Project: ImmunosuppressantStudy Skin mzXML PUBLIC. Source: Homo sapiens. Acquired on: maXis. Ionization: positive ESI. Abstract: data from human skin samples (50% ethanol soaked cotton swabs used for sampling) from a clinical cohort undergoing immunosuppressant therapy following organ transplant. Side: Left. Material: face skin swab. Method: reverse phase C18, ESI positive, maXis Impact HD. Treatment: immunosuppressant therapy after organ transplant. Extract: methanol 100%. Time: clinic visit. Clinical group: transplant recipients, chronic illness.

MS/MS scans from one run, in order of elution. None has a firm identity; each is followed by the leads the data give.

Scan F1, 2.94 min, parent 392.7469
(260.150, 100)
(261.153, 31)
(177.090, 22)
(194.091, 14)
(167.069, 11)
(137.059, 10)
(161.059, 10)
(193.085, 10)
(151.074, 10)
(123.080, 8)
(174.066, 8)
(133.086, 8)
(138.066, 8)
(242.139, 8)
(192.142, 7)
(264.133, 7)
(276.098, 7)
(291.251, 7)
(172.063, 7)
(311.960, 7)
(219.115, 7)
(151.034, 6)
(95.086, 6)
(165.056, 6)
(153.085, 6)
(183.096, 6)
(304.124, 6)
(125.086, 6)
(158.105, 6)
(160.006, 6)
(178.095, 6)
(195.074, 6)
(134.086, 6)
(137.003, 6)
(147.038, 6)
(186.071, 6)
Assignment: Low-mass fragments fit 138.066 C6H8N3O+, 95.086 C7H11+. No formula scored well. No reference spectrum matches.

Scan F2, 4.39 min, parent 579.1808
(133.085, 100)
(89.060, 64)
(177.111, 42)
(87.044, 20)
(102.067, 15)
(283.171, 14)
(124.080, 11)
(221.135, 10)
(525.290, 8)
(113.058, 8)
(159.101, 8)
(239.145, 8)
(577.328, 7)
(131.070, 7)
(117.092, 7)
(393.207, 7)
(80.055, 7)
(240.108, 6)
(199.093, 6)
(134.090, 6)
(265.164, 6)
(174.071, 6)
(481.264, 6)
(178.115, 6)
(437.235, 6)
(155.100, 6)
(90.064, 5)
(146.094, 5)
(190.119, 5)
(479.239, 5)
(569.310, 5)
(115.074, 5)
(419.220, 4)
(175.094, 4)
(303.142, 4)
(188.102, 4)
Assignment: Low-mass fragments fit 89.060 C4H9O2+, 87.044 C4H7O2+. Possible markers: 89.060 (polyethylene glycol unit). No formula scored well. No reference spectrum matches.

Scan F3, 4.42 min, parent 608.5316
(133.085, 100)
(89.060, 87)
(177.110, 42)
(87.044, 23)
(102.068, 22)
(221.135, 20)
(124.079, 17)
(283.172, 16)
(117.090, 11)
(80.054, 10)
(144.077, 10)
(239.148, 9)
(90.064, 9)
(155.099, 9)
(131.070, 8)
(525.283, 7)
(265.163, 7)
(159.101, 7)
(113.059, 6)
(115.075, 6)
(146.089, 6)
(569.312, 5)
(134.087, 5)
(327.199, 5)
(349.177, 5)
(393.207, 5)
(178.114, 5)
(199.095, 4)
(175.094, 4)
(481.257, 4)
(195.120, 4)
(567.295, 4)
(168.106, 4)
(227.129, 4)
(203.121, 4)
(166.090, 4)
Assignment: Low-mass fragments fit 89.060 C4H9O2+, 87.044 C4H7O2+. Possible markers: 89.060 (polyethylene glycol unit). No formula scored well. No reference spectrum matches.

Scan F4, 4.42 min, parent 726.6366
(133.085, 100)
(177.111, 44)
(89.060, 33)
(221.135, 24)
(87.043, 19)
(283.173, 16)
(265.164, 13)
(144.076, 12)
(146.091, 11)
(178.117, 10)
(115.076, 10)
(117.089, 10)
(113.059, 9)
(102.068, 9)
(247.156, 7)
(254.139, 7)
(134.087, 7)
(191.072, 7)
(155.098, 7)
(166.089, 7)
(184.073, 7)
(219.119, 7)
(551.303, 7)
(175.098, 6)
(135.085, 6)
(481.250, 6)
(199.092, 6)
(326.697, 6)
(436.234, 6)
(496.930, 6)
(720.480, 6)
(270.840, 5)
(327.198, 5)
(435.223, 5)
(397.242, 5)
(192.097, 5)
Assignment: Low-mass fragments fit 144.076 C5H10N3O2+, 115.076 C6H11O2+, 89.060 C4H9O2+, 87.043 C4H7O2+. Possible markers: 89.060 (polyethylene glycol unit). No formula scored well. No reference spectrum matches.

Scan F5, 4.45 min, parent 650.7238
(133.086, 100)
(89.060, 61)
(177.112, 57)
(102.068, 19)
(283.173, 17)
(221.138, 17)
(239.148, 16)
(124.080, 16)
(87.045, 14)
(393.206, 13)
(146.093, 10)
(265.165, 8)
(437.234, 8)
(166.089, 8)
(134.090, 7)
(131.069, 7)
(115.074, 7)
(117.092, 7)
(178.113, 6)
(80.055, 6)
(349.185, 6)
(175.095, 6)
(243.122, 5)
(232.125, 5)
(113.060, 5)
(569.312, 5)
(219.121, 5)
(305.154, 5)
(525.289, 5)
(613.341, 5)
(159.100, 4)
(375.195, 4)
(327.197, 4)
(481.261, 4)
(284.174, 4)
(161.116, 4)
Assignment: Low-mass fragments fit 117.092 C6H13O2+, 89.060 C4H9O2+, 87.045 C4H7O2+. Possible markers: 89.060 (polyethylene glycol unit). No formula scored well. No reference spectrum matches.

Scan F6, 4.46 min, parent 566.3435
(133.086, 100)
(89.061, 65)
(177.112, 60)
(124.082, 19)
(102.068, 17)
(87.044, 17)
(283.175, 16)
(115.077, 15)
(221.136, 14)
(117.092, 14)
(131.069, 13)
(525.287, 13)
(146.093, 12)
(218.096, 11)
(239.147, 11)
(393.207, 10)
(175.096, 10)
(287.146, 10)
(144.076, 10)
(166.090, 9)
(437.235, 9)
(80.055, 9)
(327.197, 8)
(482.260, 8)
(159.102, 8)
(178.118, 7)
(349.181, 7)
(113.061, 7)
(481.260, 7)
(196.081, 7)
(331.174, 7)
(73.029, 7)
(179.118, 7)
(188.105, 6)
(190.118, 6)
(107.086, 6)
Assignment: Low-mass fragments fit 159.102 C8H15O3+, 144.076 C5H10N3O2+, 117.092 C6H13O2+, 113.061 C6H9O2+, 107.086 C8H11+, 89.061 C4H9O2+, 87.044 C4H7O2+, 73.029 C3H5O2+. Possible markers: 89.061 (polyethylene glycol unit). No formula scored well. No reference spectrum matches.

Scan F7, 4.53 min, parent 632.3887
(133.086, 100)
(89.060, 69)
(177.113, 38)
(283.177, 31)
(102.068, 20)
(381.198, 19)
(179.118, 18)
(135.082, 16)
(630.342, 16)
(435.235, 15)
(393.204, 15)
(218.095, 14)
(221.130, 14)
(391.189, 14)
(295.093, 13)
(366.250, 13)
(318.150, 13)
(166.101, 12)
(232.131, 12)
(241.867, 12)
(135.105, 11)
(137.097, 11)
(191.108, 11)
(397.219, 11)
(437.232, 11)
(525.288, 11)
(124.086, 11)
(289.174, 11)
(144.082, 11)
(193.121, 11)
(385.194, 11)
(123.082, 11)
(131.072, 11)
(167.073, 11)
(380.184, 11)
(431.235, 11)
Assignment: Low-mass fragments fit 137.097 C9H13O+, 89.060 C4H9O2+. Possible markers: 89.060 (polyethylene glycol unit). No formula scored well. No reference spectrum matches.

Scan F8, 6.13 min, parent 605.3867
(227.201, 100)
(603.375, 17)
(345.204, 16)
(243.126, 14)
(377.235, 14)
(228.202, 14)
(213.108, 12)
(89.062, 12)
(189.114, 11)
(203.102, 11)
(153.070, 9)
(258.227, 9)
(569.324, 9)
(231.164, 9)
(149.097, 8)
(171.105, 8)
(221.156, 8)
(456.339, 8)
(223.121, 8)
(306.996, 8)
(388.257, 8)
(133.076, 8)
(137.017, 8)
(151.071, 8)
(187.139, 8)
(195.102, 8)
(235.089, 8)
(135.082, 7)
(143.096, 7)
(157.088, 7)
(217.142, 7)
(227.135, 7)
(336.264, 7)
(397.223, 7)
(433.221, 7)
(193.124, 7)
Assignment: Low-mass fragments fit 149.097 C10H13O+. No formula scored well. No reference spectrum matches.

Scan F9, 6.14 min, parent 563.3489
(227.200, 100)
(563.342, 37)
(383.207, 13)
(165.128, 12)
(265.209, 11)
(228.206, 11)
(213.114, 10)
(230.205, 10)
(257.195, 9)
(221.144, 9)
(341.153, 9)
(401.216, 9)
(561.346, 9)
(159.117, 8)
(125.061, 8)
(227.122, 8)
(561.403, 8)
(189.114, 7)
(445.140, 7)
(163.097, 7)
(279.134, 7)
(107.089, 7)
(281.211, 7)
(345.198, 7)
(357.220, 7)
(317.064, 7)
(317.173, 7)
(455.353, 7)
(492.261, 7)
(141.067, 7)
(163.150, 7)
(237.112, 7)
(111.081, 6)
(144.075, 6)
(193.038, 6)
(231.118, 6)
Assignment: Low-mass fragments fit 159.117 C12H15+, 111.081 C7H11O+. No formula scored well. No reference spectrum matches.

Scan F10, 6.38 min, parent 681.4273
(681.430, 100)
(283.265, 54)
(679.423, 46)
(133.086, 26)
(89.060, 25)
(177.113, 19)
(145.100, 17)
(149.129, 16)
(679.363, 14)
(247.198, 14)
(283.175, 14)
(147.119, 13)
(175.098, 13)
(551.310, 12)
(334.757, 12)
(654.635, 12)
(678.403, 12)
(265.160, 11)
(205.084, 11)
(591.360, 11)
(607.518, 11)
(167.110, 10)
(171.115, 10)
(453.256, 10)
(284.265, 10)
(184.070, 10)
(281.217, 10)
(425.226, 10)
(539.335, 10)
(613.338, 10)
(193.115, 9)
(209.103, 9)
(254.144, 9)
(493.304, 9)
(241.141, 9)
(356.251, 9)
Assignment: Low-mass fragments fit 89.060 C4H9O2+. Possible markers: 89.060 (polyethylene glycol unit). No formula scored well. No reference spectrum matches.

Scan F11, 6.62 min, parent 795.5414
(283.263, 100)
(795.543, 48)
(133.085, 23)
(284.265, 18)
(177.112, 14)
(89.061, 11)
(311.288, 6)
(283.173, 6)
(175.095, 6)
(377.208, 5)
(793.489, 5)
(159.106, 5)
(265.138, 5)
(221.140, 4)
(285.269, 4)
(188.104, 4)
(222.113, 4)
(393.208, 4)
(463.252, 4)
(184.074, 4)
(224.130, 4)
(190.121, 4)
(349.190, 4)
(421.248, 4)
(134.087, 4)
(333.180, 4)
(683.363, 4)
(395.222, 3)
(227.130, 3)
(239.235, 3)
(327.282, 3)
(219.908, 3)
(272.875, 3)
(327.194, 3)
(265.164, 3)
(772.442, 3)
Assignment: Best ion formula, uncertain: C39H80NaO14+. This ion alone may not settle the call. Estimated probability 0.68.
Assigned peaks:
  463.252 = C20H40NaO10+
  795.543 = C39H80NaO14+ precursor

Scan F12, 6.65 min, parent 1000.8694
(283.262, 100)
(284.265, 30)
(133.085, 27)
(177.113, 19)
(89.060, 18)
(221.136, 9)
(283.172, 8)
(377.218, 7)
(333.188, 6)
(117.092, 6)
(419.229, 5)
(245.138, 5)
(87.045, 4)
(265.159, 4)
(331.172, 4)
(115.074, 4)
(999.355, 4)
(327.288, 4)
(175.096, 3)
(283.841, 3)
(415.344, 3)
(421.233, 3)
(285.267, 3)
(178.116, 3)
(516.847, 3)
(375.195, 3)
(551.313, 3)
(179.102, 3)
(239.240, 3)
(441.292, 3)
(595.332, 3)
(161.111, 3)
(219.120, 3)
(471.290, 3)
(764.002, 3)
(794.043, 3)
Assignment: Low-mass fragments fit 117.092 C6H13O2+, 89.060 C4H9O2+. Possible markers: 89.060 (polyethylene glycol unit). No formula scored well. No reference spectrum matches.

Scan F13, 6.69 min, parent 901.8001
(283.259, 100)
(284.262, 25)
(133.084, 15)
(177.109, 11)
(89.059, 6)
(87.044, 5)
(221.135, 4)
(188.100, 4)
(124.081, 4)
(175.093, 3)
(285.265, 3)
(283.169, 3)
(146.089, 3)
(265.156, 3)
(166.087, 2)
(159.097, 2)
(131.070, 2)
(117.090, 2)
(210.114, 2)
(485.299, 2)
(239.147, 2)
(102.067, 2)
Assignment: Low-mass fragments fit 89.059 C4H9O2+, 87.044 C4H7O2+. No formula scored well. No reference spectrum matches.

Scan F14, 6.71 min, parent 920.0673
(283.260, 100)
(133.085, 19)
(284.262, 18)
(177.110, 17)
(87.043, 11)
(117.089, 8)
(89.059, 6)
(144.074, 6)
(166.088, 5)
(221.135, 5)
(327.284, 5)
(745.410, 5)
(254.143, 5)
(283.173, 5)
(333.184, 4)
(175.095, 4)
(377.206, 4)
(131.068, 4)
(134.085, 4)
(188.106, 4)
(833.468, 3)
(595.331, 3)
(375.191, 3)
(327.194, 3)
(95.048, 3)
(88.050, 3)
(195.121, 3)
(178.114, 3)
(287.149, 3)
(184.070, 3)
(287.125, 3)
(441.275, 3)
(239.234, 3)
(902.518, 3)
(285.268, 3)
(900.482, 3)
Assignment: Low-mass fragments fit 89.059 C4H9O2+, 87.043 C4H7O2+. No formula scored well. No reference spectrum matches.

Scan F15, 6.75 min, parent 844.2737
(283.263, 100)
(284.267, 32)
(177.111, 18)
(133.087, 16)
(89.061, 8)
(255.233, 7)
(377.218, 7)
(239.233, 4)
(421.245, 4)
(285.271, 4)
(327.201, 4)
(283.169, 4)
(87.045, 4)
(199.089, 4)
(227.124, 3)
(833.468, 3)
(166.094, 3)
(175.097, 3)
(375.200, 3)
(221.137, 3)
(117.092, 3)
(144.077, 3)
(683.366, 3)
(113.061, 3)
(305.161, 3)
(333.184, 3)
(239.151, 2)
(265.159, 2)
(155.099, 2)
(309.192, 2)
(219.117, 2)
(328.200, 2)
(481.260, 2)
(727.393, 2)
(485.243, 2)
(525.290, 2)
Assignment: Low-mass fragments fit 89.061 C4H9O2+. No formula scored well. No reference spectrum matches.

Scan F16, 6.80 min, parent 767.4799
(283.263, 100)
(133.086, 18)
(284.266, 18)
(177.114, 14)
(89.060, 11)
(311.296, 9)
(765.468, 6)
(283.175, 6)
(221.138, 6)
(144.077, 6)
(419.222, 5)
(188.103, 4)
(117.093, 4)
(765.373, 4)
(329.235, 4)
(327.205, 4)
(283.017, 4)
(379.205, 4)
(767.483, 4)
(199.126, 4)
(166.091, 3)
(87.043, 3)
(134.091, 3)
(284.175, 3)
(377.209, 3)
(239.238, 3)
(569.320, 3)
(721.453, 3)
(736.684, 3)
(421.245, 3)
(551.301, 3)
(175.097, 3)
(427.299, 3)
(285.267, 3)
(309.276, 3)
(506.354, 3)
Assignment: Low-mass fragments fit 144.077 C5H10N3O2+, 89.060 C4H9O2+. No formula scored well. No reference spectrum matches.
